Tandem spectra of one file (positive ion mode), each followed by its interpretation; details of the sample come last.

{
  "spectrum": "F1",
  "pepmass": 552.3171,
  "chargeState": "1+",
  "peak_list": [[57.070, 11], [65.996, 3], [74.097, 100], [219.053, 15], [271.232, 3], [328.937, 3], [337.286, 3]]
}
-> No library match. No confident formula. Fragments with one fitting formula: 74.097 C4H12N+, 57.070 C4H9+. Elutes at 503 s.

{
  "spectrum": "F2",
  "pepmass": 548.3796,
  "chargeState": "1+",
  "peak_list": [[57.070, 12, "C4H9+"], [69.071, 3], [74.097, 100], [89.060, 18, "C4H9O2+"], [111.117, 4, "C8H15+"], [121.065, 9, "C8H9O+"], [129.127, 3], [133.065, 3], [133.086, 7, "C6H13O3+"], [165.091, 3], [175.112, 4], [261.327, 3], [321.142, 3], [461.172, 3]]
}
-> Tentative composition C28H54NO9+. Likely class: Benzene and substituted derivatives. (p = 0.81). Elutes at 478 s.

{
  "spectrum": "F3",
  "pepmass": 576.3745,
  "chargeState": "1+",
  "peak_list": [[57.071, 10, "C4H9+"], [59.050, 35, "C3H7O+"], [69.071, 9, "C5H9+"], [74.097, 47], [87.044, 7, "C4H7O2+"], [89.060, 6, "C4H9O2+"], [93.070, 4, "C7H9+"], [111.117, 12, "C8H15+"], [117.055, 100, "C5H9O3+"], [121.065, 25, "C8H9O+"], [129.127, 6, "C8H17O+"], [131.070, 4, "C6H11O3+"], [133.065, 8, "C9H9O+"], [161.080, 7], [161.096, 5, "C11H13O+"], [165.091, 9, "C10H13O2+"], [175.112, 10, "C12H15O+"], [217.191, 8], [217.218, 9], [231.174, 5], [275.200, 7], [303.342, 4]]
}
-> Tentative composition C29H54NO10+. This spectrum alone may not be enough to confirm it. (p = 0.68). Elutes at 541 s.

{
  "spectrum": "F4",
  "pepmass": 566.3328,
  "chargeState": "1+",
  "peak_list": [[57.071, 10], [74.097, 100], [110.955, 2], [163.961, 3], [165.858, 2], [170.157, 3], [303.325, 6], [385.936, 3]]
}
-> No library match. Formula candidates: C30H48NO9+ (43% of fragment height). Fragments with one fitting formula: 74.097 C4H12N+. Elutes at 500 s.

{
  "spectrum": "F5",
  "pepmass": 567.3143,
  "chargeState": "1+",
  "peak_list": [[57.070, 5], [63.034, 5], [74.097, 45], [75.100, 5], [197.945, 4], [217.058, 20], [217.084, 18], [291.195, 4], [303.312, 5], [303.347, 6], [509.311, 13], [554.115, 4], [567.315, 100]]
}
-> Tentative composition C28H48NaO10+. Another ion of the same compound would help confirm this. Elutes at 490 s.

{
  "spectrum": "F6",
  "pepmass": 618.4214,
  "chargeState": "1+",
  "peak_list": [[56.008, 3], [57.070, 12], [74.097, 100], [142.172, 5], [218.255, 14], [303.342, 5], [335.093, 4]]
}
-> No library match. Formula candidates: C32H60NO10+ (62% of fragment height). Fragments with one fitting formula: 74.097 C4H12N+, 57.070 C4H9+. Elutes at 490 s.

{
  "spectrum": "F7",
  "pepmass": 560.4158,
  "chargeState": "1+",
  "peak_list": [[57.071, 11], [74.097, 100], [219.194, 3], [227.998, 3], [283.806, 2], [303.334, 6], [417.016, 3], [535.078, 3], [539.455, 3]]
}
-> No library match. Formula candidates: C30H58NO8+ (39% of fragment height). Fragments with one fitting formula: 74.097 C4H12N+. Elutes at 476 s.

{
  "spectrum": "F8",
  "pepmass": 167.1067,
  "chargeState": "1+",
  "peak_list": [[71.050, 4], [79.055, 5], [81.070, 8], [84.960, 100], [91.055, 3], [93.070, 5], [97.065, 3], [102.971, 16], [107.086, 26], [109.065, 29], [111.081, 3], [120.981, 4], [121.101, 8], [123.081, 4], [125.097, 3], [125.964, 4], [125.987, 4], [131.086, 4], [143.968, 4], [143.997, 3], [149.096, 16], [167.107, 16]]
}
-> Likely formula C10H14O2 ([M+H]+, ion C10H15O2+). Some main peaks are unassigned, so the spectrum may be mixed. Elutes at 495 s.

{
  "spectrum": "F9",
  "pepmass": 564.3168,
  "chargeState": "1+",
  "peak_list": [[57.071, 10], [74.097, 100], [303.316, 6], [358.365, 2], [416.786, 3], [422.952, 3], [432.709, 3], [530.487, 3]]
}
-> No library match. Formula candidates: C30H46NO9+ (42% of fragment height). Fragments with one fitting formula: 74.097 C4H12N+. Elutes at 492 s.

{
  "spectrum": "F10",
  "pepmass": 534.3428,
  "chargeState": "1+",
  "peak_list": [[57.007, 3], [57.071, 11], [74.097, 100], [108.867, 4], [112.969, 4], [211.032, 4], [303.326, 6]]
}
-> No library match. Formula candidates: C30H48NO7+ (43% of fragment height). Fragments with one fitting formula: 74.097 C4H12N+. Elutes at 551 s.

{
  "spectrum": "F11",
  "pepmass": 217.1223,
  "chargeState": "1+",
  "peak_list": [[91.055, 8, "C7H7+"], [95.086, 27, "C7H11+"], [105.070, 8, "C8H9+"], [111.044, 13, "C6H7O2+"], [119.086, 12, "C9H11+ loss of C5H6O2"], [129.071, 9, "C10H9+ loss of C4H8O2"], [131.086, 36, "C10H11+ loss of C4H6O2"], [143.085, 19, "C11H11+ loss of C3H6O2"], [145.101, 20, "C11H13+ loss of C3H4O2"], [147.116, 8], [152.938, 8], [155.071, 10], [156.093, 12], [157.100, 15], [171.117, 44, "C13H15+ loss of CH2O2"], [173.081, 12], [173.132, 9, "C13H17+ loss of CO2"], [175.075, 8], [175.111, 9], [189.127, 8], [199.111, 13], [217.123, 100, "C14H17O2+ precursor"]]
}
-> Composition C14H17O2+; not identified further. A better scan would help confirm this. (p = 0.98). Elutes at 537 s.

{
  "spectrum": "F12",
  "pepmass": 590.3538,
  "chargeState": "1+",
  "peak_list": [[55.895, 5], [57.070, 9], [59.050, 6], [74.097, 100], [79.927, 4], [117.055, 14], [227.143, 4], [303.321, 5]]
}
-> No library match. Formula candidates: C29H52NO11+ (77% of fragment height). Assuming C29H52NO11+: assigned ions: 227.143 C16H19O+, 117.055 C5H9O3+, 59.050 C3H7O+, 57.070 C4H9+. Elutes at 519 s.

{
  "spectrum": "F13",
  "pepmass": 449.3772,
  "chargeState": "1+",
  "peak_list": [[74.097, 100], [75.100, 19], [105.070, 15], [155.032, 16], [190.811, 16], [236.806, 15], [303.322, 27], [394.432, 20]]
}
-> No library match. No confident formula. Fragments with one fitting formula: 105.070 C8H9+, 74.097 C4H12N+. Elutes at 547 s.

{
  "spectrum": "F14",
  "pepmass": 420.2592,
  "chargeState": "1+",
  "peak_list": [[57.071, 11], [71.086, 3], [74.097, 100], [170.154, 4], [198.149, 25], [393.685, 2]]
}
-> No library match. Formula candidates: C20H38NO8+ (71% of fragment height). Assuming C20H38NO8+: main product ions: 198.149 C11H20NO2+, 170.154 C10H20NO+, 57.071 C4H9+. Elutes at 472 s.

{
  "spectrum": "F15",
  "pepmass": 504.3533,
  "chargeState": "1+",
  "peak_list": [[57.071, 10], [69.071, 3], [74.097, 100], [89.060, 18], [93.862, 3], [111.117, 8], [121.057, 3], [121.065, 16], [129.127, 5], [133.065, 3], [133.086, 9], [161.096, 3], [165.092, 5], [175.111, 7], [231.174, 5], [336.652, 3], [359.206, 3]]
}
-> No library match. Formula candidates: C26H50NO8+ (58% of fragment height). Assuming C26H50NO8+: peaks explained: 231.174 C16H23O+, 175.111 C12H15O+, 165.092 C10H13O2+, 133.086 C6H13O3+, 129.127 C8H17O+, 121.065 C8H9O+, 111.117 C8H15+, 89.060 C4H9O2+, 74.097 C4H12N+, 57.071 C4H9+. Elutes at 475 s.

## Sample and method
Source given for the study: environmental samples
Acquired on: Q Exactive
Setting: shipboard incubation experiment
Method: LC-MS/MS positive mode, Q Exactive
Material: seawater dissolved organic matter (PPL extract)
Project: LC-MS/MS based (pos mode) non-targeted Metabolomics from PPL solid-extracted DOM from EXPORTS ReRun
